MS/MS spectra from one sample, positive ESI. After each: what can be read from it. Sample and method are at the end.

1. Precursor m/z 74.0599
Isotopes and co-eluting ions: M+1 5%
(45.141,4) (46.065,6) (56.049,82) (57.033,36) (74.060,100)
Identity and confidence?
Ion C3H8NO+, likely [M+H]+ of C3H7NO; structure open. RT = 973 s CE 50.
Peak assignments: 46.065: C2H8N+; 56.049: C3H6N+; 57.033: C3H5O+; 74.060: C3H8NO+ (precursor)
Chance of each structure for C3H7NO [M+H]+: Aminoacetone, CC(=O)CN (0.39); Propanamide, CCC(N)=O (0.09); 2-aminoprop-2-en-1-ol, C=C(N)CO (0.03); not listed (0.49)

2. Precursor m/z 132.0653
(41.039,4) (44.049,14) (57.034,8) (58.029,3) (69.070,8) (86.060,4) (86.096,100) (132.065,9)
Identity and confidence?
The ion is C5H10NO3+. Much of the strong signal is not assigned to this ion. The spectrum may be mixed. RT = 974 s CE 50.

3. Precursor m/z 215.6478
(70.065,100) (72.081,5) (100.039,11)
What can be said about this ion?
Unknown. The spectrum may be mixed. RT = 973 s CE 50.

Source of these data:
Organism or sample type: Escherichia coli
Instrument: Thermo Orbitrap Exploris 240
This injection: material: culture supernatant; strain: clinical isolate; time: 0 h; dose: 4x MIC
Dataset: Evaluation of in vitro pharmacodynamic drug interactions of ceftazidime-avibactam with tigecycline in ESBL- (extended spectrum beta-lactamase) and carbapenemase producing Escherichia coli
